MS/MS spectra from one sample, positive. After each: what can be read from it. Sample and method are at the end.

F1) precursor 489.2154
133.085;36 147.020;188(C5H8O3P+) 165.030;85(C5H10O4P+) 175.015;53(C6H8O4P+) 177.114;53(C8H17O4+) 239.151;20 241.065;30 254.978;23 283.175;548 321.028;424(C11H15O7P2+ (loss of C12H24)) 377.091;999(C15H23O7P2+ (loss of C8H16)) 433.153;535(C19H31O7P2+ (loss of C4H8)) 437.149;27 465.378;206 482.361;47 482.404;991 489.216;601(C23H39O7P2+ (precursor))
Identity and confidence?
Tentative composition C23H39O7P2+. Another ion of the same compound would help confirm this. Retention time: 129 s.

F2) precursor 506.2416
147.020;77(C5H8O3P+) 165.031;24 241.063;21 321.029;347(C11H15O7P2+ (loss of C12H27N)) 335.176;24 377.092;999(C15H23O7P2+ (loss of C8H19N)) 433.155;571(C19H31O7P2+ (loss of C4H11N)) 489.218;953(C23H39O7P2+ (loss of NH3)) 506.244;173(C23H42NO7P2+ (precursor))
Identity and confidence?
C23H42NO7P2+; most likely C23H38O7P2 as [M+NH4]+. No structure assigned. Retention time: 129 s.
Possible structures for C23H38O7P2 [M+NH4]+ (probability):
CC(C)(C)c1cc(C(C)(C)C)c(OP2OCC3(CO2)COP(=O)(O)OC3)c(C(C)(C)C)c1 (in silico) 18%
not listed 82%

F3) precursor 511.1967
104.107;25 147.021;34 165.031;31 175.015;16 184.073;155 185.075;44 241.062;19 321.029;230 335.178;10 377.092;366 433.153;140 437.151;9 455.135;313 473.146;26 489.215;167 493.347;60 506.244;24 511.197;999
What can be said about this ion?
Precursor loses C4H8 to 455.135, C6H6 to 433.153. Small ions: 104.107 C5H14NO+. Retention time: 130 s.

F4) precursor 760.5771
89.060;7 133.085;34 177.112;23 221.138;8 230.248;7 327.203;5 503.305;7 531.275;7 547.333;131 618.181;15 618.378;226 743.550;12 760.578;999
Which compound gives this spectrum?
Tentative composition C38H82NO13+. Retention time: 131 s.

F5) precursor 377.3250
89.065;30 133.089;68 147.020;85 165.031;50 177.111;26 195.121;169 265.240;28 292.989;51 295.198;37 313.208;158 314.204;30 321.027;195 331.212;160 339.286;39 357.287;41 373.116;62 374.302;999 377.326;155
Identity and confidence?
C21H45O5+; most likely C21H44O5 as [M+H]+. No structure assigned. Retention time: 132 s.

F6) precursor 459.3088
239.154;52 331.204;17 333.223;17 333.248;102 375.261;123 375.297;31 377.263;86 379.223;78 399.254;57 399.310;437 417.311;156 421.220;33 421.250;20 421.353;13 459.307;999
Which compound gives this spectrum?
Tentative composition C23H48KO6+. Another ion of the same compound would help confirm this. Retention time: 132 s.

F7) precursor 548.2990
119.086;408(C9H11+) 133.065;89(C9H9O+) 235.147;22 263.128;133(C15H19O4+) 307.117;44(C16H19O6+) 397.200;124(C24H29O5+ (loss of C9H13NO)) 411.180;64(C24H27O6+ (loss of C9H15N)) 531.274;999(C33H39O6+ (loss of NH3)) 548.301;176(C33H42NO6+ (precursor))
Identity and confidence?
C33H42NO6+; most likely C33H38O6 as [M+NH4]+. No structure assigned. Retention time: 133 s.

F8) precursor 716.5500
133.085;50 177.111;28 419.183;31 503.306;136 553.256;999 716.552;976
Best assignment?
C36H78NO12+; most likely C36H74O12 as [M+NH4]+. No structure assigned. Retention time: 133 s.

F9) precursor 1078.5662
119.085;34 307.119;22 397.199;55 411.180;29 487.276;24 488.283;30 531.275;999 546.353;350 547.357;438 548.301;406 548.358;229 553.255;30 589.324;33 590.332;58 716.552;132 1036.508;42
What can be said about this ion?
Tentative composition C66H80NO12+. Another ion of the same compound would help confirm this. Some main peaks are unassigned, so the spectrum may be mixed. Retention time: 133 s.

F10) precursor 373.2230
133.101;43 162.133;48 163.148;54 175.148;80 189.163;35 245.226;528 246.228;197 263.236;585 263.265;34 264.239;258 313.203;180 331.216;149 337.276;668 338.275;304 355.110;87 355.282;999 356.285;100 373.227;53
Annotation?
Precursor loses C2H4O2 to 313.203. Small ions: 163.148 C12H19+. Retention time: 135 s.

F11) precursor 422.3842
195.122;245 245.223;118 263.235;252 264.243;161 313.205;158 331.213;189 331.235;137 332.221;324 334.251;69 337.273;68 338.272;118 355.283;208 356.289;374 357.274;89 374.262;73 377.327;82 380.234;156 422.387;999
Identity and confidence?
Tentative composition C23H52NO5+. The call may need more than this one scan. Some main peaks are unassigned, so the spectrum may be mixed. Retention time: 135 s.

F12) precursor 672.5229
89.060;19(C4H9O2+) 133.085;51(C6H13O3+) 177.112;31(C8H17O4+) 221.138;9(C10H21O5+) 265.166;7 309.192;6 371.224;6 415.253;10(C18H39O10+) 459.280;200(C20H43O11+) 489.356;13 547.353;6 552.442;16(C29H62NO8+ (loss of C5H12O3)) 569.232;39 589.328;209 589.431;31 613.347;16 655.500;23(C34H71O11+ (loss of NH3)) 672.527;999(C34H74NO11+ (precursor))
What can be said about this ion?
Tentative composition C34H74NO11+. Retention time: 136 s.
Possible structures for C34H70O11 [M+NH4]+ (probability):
CCCCCCCCCCCCCCOCCOCCOCCOCCOCCOCCOCCOCCOCCOCCO 16%
CCCCCCCCCCCCC(C)OCCOCCOCCOCCOCCOCCOCCOCCOCCOCCO (in silico) 4%
not listed 80%

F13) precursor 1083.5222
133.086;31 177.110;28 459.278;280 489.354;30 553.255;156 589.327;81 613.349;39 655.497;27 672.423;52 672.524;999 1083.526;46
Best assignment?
Tentative composition C66H76NaO12+. Another ion of the same compound would help confirm this. Retention time: 136 s.

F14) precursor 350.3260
89.060;194 133.085;83 151.096;999(C6H15O4+ (loss of C13H29N)) 301.210;34 333.299;175(C19H41O4+ (loss of NH3)) 350.324;122(C19H44NO4+ (precursor))
Identity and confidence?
[M+NH4]+ of C19H40O4; a weak lead is 2-[2-(2-tridecoxyethoxy)ethoxy]ethanol, CCCCCCCCCCCCCOCCOCCOCCO or something close to it. Class: Organooxygen compounds. Retention time: 137 s.
Possible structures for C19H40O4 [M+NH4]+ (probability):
2-[2-(2-tridecoxyethoxy)ethoxy]ethanol, CCCCCCCCCCCCCOCCOCCOCCO 51%
not listed 49%

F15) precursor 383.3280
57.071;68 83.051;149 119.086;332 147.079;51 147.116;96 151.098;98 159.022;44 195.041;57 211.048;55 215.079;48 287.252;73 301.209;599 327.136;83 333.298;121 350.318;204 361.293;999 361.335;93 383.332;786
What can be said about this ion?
Small ions: 119.086 C9H11+, 57.071 C4H9+. Retention time: 137 s.

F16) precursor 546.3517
86.097;7 104.107;7 146.981;72(C2H5NaO4P+) 341.305;106(C21H41O3+) 383.197;9 471.305;14 487.280;324(C23H45NaO7P+ (loss of C3H9N)) 530.378;36 546.354;999(C26H54NNaO7P+ (precursor))
Best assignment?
Likely the lipid LPC 18:0 (C26H54NO7P, [M+Na]+). Retention time: 137 s.

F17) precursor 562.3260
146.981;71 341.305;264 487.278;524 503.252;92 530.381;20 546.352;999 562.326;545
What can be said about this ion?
Tentative composition C26H54KNO7P+. Another ion of the same compound would help confirm this. Retention time: 138 s.

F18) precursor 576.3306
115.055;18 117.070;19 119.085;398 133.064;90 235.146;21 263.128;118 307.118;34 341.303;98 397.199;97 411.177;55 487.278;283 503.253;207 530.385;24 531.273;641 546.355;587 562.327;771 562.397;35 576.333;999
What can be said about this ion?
Precursor loses C2H7N to 531.273. Small ions: 119.085 C9H11+. Retention time: 138 s.

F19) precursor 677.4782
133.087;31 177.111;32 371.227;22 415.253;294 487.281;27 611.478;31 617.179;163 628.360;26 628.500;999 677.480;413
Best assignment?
Tentative composition C34H70NaO11+. Another ion of the same compound would help confirm this. Some main peaks are unassigned, so the spectrum may be mixed. Retention time: 138 s.

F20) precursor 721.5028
415.251;29 611.476;65(C32H67O10+ (loss of C4H7NaO2)) 616.168;22 617.180;309 628.497;503 677.201;23 677.235;21 677.480;999 721.507;313(C36H74NaO12+ (precursor))
Which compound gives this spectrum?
Tentative composition C36H74NaO12+. Another ion of the same compound would help confirm this. Retention time: 138 s.

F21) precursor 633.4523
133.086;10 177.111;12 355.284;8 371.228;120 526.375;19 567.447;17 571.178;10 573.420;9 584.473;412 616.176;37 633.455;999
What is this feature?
Tentative composition C32H66NaO10+. Another ion of the same compound would help confirm this. Retention time: 141 s.

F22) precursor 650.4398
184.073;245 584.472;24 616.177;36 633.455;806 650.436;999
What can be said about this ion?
Tentative composition C33H65NO9P+. Retention time: 141 s.

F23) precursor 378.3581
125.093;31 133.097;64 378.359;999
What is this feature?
Tentative composition C21H48NO4+. A better scan would help confirm this. Retention time: 142 s.

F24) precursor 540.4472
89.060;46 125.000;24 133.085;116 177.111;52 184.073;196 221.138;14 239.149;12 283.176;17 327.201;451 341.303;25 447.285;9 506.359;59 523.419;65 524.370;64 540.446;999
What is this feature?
Precursor loses NH3 to 523.419. Small ions: 89.060 C4H9O2+. Retention time: 143 s.

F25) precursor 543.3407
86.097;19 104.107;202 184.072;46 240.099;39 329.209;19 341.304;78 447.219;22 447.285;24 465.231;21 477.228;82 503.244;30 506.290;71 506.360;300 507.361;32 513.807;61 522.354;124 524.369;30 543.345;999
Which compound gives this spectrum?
Tentative composition C27H53NaO7P+. Another ion of the same compound would help confirm this. Retention time: 145 s.

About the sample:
Organism: Mus musculus
Treatment: maternal control diet plus BPA
Material: plasma
Time: 10 months
Title: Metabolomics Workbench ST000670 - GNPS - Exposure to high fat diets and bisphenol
